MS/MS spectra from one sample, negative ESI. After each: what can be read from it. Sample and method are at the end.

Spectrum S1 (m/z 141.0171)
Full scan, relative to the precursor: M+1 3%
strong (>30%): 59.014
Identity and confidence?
Ion formula probably C4H6NaO4-. This ion alone may not settle the call. Confidence 0.83. Retention 18.8 min. CE 77.
Peak assignments: 59.014 C2H3O2-

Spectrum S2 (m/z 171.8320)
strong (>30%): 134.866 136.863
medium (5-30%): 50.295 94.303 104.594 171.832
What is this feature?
Reads as inorganic or metal-containing ion. This scan alone may not settle the call. Confidence 0.78. Retention 18.8 min. CE 77.

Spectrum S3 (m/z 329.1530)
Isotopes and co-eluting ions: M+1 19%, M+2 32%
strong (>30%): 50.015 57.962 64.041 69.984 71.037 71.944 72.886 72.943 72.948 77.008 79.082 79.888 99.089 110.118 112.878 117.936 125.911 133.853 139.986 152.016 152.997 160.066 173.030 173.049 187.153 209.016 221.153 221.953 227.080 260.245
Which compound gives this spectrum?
Ion formula probably C17H26ClO4-. This scan alone may not settle the call. Much of the strong signal is not assigned to this ion. Retention 18.8 min. CE 77.

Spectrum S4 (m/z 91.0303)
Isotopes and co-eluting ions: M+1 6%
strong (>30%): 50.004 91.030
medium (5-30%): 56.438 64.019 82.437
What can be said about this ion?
Ion C5H3N2-, likely [M-H]- of C5H4N2; structure open. Confidence 0.98. Retention 18.8 min. CE 77.
Chance of each structure for C5H4N2 [M-H]-: Pyrrole-2-carbonitrile, N#Cc1ccc[nH]1: 0.11; 1H-pyrrole-3-carbonitrile, N#Cc1cc[nH]c1: 0.07; pent-2-enedinitrile, N#CC=CCC#N: 0.03; something else: 0.79
Peak assignments: 50.004 C3N-; 64.019 C4H2N-; 91.030 precursor

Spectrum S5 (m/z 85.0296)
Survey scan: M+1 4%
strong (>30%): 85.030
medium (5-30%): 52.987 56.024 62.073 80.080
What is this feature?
Ion formula C4H5O2-; adduct and structure open. Retention 18.8 min. CE 77.

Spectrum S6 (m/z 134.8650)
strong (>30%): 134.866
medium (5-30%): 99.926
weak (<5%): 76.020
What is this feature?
Reads as inorganic or metal-containing ion. This scan alone may not settle the call. Confidence 0.78. The spectrum may be mixed. Retention 18.8 min. CE 77.

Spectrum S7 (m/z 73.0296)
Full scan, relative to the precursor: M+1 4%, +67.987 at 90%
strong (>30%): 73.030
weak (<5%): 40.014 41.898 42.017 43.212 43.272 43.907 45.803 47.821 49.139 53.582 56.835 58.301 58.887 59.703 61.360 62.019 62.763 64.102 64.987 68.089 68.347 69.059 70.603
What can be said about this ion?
Ion formula probably C3H5O2-. Retention 18.8 min. CE 77.

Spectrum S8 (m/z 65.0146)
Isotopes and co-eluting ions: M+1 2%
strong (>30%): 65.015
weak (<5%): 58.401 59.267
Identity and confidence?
Ion formula C3HN2-; adduct and structure open. This scan alone may not settle the call. Retention 18.8 min. CE 77.

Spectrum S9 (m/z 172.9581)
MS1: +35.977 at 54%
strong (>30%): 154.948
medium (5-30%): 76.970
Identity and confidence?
Ion formula probably C2H5O5S2-. This scan alone may not settle the call. Confidence 0.87. Retention 18.8 min. CE 77.
Peak assignments: 76.970 CHO2S-; 154.948 C2H3O4S2-

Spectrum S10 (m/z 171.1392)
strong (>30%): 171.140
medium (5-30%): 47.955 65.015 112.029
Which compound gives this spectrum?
Ion formula C10H19O2-; adduct and structure open. The spectrum may be mixed. Retention 18.9 min. CE 77.

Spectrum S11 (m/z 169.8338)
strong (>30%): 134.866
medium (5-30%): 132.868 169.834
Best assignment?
Reads as inorganic or metal-containing ion. Confidence 0.65. Retention 18.9 min. CE 77.

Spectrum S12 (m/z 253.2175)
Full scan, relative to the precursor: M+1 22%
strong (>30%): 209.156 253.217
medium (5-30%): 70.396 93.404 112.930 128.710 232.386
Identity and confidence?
Ion formula C16H29O2-; adduct and structure open. This scan alone may not settle the call. Retention 18.9 min. CE 77.

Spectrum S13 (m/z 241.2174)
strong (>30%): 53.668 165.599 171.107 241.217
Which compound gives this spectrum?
Ion formula C15H29O2-; adduct and structure open. This scan alone may not settle the call. The spectrum may be mixed. Retention 18.9 min. CE 77.

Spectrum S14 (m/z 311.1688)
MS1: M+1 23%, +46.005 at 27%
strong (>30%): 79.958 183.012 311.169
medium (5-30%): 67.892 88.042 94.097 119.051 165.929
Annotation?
Likely C11-LAS, CCCCCCC(CCCC)c1ccc(S(=O)(=O)O)cc1 or a close isomer (C17H28O3S, [M-H]-). Class: Benzene and substituted derivatives. Confidence 0.80. Retention 19.0 min. CE 77.
Chance of each structure for C17H28O3S [M-H]-: 4-undecan-3-ylbenzenesulfonic acid, CCCCCCCCC(CC)c1ccc(S(=O)(=O)O)cc1: 0.10; C11-LAS, CCCCCCC(CCCC)c1ccc(S(=O)(=O)O)cc1: 0.07; 4-undecan-6-ylbenzenesulfonic acid, CCCCCC(CCCCC)c1ccc(S(=O)(=O)O)cc1: 0.05; 4-undecan-2-ylbenzenesulfonic acid, CCCCCCCCCC(C)c1ccc(S(=O)(=O)O)cc1: 0.04; something else: 0.74
Peak assignments: 119.051 C8H7O-; 183.012 C8H7O3S-; 311.169 precursor

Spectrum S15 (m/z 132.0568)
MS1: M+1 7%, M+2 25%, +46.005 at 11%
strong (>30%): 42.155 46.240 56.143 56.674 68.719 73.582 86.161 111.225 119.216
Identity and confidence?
Ion formula C7H6N3-; adduct and structure open. This scan alone may not settle the call. Much of the strong signal is not assigned to this ion. Retention 19.0 min. CE 77.

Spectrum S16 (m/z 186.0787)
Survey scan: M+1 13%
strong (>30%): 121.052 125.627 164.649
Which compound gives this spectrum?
Ion formula C9H8N5-; adduct and structure open. This scan alone may not settle the call. Much of the strong signal is not assigned to this ion. Retention 19.0 min. CE 77.

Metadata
Sample origin: Escherichia coli
Instrument: Thermo Orbitrap Exploris 240
Treatment: untreated growth control
Strain: clinical isolate
Material: bacterial cell pellet
Time: 4 h
Data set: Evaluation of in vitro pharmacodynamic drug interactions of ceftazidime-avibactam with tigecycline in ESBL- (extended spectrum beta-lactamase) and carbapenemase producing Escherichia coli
